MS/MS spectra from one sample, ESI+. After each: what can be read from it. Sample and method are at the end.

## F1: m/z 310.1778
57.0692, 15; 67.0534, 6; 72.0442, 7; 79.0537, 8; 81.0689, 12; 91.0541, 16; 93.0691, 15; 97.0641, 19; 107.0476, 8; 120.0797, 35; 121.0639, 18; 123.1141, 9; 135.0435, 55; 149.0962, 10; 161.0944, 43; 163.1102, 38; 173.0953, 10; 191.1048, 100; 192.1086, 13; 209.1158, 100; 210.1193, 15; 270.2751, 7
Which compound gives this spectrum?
Tentative composition C20H24NO2+. Confidence 0.57. RT = 577 s

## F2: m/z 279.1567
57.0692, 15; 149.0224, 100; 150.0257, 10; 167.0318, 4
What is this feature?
Tentatively Dibutyl phthalate, CCCCOC(=O)c1ccccc1C(=O)OCCCC or a related isomer (C16H22O4, [M+H]+). Confidence 0.55. RT = 567 s.
Chance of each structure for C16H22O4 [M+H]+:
  Dibutyl phthalate, CCCCOC(=O)c1ccccc1C(=O)OCCCC, p=0.55
  Diisobutyl phthalate, CC(C)COC(=O)c1ccccc1C(=O)OCC(C)C, p=0.11
  other, p=0.34

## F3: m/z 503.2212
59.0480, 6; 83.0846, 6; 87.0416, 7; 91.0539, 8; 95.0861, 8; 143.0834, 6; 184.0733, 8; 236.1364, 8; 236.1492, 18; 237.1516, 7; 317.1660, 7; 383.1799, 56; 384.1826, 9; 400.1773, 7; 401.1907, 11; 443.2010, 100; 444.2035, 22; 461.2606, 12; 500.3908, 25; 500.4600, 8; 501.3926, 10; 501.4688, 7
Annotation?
Neutral losses: C2H4O2 to 443.2010. Tentative composition C25H36NaO9+. Confidence 0.86. RT = 564 s

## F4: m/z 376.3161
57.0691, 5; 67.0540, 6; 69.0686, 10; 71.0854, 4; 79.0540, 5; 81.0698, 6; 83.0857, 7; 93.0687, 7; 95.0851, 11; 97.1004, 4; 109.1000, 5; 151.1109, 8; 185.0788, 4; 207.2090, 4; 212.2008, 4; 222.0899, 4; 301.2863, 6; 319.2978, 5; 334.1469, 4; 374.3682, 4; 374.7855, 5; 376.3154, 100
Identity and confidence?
Neutral losses: C2H5NO2 to 301.2863. Small ions: 151.1109 C10H15O+, 95.0851 C7H11+, 93.0687 C7H9+, 83.0857 C6H11+, 81.0698 C6H9+, 69.0686 C5H9+, 67.0540 C5H7+, 57.0691 C4H9+. Ranked ion formulas (unconfirmed): C24H42NO2+, score 0.39. RT = 586 s

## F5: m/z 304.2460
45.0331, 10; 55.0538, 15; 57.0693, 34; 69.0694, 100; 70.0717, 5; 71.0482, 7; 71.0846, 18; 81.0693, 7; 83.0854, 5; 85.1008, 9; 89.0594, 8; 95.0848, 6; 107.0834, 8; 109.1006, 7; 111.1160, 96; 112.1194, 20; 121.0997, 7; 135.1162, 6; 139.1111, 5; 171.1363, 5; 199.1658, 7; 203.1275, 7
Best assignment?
Small ions: 111.1160 C8H15+, 89.0594 C4H9O2+, 85.1008 C6H13+, 71.0846 C5H11+, 69.0694 C5H9+, 57.0693 C4H9+, 55.0538 C4H7+, 45.0331 C2H5O+. Ranked ion formulas (unconfirmed): C16H34NO4+, score 0.72. RT = 584 s

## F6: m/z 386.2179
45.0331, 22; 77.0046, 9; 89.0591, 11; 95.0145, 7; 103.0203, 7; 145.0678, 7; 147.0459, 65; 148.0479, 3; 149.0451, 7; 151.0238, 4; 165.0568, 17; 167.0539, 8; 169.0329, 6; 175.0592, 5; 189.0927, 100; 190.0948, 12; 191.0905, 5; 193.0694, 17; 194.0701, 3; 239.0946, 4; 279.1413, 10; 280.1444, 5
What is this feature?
Small ions: 89.0591 C4H9O2+, 45.0331 C2H5O+. RT = 582 s

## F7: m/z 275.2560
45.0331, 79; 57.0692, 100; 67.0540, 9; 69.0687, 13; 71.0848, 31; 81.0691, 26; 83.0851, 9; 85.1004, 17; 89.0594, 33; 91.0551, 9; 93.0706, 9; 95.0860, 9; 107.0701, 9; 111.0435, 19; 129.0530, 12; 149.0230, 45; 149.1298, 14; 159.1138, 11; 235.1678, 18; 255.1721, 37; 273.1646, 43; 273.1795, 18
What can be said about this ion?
Tentative composition C16H35O3+. Confidence 0.79. RT = 578 s.
Chance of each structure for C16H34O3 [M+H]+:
  2-(2-dodecoxyethoxy)ethanol, CCCCCCCCCCCCOCCOCCO, p=0.30
  other, p=0.70

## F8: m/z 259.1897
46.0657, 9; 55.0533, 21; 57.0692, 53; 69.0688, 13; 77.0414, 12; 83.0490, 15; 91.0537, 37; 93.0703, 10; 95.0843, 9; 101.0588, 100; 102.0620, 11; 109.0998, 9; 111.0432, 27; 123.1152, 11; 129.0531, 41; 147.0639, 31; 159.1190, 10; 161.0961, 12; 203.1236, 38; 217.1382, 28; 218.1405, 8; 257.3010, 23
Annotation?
Small ions: 123.1152 C9H15+, 109.0998 C8H13+, 95.0843 C7H11+, 83.0490 C5H7O+, 69.0688 C5H9+, 57.0692 C4H9+, 55.0533 C4H7+, 46.0657 C2H8N+. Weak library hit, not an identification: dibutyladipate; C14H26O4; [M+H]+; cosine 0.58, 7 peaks. RT = 562 s

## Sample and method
Listed for the study as a whole: Taonia atomaria, Dictyota dichotoma, Dictyota spiralis, Padina pavonica
Acquired on: HR-LCMS q-Tof
Run details: material: brown alga thallus
Study: 4 seaweed surface and total metabolome Villefranche CMAPO project
MassIVE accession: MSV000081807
